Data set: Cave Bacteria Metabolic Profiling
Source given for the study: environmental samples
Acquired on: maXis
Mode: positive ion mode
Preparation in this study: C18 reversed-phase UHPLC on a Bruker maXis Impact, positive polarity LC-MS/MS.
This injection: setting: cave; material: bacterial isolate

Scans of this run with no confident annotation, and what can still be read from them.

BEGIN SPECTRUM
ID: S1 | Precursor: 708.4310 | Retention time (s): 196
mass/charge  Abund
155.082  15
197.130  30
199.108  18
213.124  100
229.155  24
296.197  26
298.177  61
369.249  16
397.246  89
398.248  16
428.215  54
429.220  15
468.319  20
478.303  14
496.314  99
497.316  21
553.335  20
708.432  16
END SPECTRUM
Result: Likely CC(C)C(NC(=O)C(NC(=O)C1CCCN1C(=O)C(N)C(C)O)C(C)C)C(=O)NC(C(=O)N1CCCC1C(=O)N1CCCC1C(=O)O)C(C)C or a close isomer (C34H57N7O9, [M+H]+). Class: Polypeptides. (p = 0.76).
Peaks: 155.082 C7H11N2O2+; 197.130 C10H17N2O2+; 199.108 C9H15N2O3+; 213.124 C10H17N2O3+; 229.155 C11H21N2O3+; 296.197 C15H26N3O3+; 708.432 precursor
Ranked candidates for C34H57N7O9 [M+H]+: CC(C)C(NC(=O)C(NC(=O)C1CCCN1C(=O)C(N)C(C)O)C(C)C)C(=O)NC(C(=O)N1CCCC1C(=O)N1CCCC1C(=O)O)C(C)C 76%; none of these 24%

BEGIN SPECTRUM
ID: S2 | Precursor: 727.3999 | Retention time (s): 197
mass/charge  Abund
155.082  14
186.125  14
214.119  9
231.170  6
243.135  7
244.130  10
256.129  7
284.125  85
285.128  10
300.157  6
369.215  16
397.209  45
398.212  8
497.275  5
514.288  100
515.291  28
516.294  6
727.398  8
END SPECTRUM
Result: Tentative composition C32H55N8O11+. (p = 0.88).
Peaks: 155.082 C7H11N2O2+; 186.125 C8H16N3O2+; 214.119 C9H16N3O3+; 727.398 precursor

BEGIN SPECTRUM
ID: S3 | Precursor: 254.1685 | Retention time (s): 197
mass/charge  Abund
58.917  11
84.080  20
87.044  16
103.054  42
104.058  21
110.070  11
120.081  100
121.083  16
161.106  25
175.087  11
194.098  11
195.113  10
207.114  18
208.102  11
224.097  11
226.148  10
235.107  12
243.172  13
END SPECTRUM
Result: By mass alone: 84.080 C5H10N+.

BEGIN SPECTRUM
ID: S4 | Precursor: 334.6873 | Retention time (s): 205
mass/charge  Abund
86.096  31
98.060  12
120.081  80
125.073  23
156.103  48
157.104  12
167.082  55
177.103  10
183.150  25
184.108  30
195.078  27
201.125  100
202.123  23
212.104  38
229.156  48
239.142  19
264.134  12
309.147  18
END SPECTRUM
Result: By mass alone: 125.073 C6H9N2O+, 86.096 C5H12N+.

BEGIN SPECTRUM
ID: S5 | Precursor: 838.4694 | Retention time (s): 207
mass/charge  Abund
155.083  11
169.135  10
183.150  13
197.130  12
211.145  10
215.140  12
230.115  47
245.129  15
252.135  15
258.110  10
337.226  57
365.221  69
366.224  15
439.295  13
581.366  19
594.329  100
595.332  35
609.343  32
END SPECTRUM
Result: C38H64N9O12+; most likely C38H63N9O12 as [M+H]+. No structure assigned. Class: Polypeptides. A better scan would help confirm this. (p = 0.87).
Peaks: 155.083 C7H11N2O2+; 169.135 C9H17N2O+; 183.150 C10H19N2O+; 197.130 C10H17N2O2+; 211.145 C11H19N2O2+; 215.140 C10H19N2O3+; 252.135 C12H18N3O3+
Ranked candidates for C38H63N9O12 [M+H]+: CC(C)CC(NC(=O)C(NC(=O)C1CCCN1C(=O)C(CCC(=O)O)NC(=O)C(N)CCC(N)=O)C(C)C)C(=O)NCC(=O)N1CCCC1C(=O)NC(C(=O)O)C(C)C 10%; none of these 90%

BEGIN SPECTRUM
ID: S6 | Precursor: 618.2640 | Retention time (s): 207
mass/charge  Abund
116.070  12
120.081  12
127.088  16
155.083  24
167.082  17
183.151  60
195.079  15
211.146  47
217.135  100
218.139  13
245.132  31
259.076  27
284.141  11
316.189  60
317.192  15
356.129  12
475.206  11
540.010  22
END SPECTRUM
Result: C29H40N5O8S+; most likely C29H39N5O8S as [M+H]+. No structure assigned. A better scan would help confirm this. (p = 0.82).
Peaks: 116.070 C5H10NO2+; 120.081 C8H10N+; 127.088 C6H11N2O+; 155.083 C7H11N2O2+; 167.082 C8H11N2O2+; 183.151 C10H19N2O+
Ranked candidates for C29H39N5O8S [M+H]+: CS(=O)CCC(NC(=O)C1CCC(=O)N1)C(=O)N1CCCC1C(=O)NC(Cc1ccccc1)C(=O)N1CCCC1C(=O)O (in silico) 12%; none of these 88%

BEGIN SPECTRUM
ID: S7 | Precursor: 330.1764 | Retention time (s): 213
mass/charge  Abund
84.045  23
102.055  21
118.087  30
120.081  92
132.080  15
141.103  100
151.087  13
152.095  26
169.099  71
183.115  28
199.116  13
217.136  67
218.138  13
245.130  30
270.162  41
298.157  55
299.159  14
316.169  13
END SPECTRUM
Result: By mass alone: 118.087 C5H12NO2+, 102.055 C4H8NO2+.

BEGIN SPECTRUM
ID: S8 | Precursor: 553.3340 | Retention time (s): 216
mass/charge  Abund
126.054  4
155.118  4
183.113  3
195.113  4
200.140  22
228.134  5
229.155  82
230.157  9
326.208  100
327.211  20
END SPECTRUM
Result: [M+H]+ of C26H44N6O7; a weak lead is CCC(C)C(NC(=O)C(N)CC(N)=O)C(=O)N1CCCC1C(=O)N1CCCC1C(=O)NC(CC(C)C)C(=O)O or something close to it. Class: Polypeptides. (p = 0.52).
Peaks: 200.140 C9H18N3O2+; 228.134 C10H18N3O3+; 229.155 C11H21N2O3+; 326.208 C16H28N3O4+
Ranked candidates for C26H44N6O7 [M+H]+: CCC(C)C(NC(=O)C(N)CC(N)=O)C(=O)N1CCCC1C(=O)N1CCCC1C(=O)NC(CC(C)C)C(=O)O 30%; CCC(C)C(NC(=O)C1CCCN1C(=O)C1CCCN1C(=O)C(NC(=O)C(N)CC(N)=O)C(C)CC)C(=O)O (in silico) 10%; none of these 60%
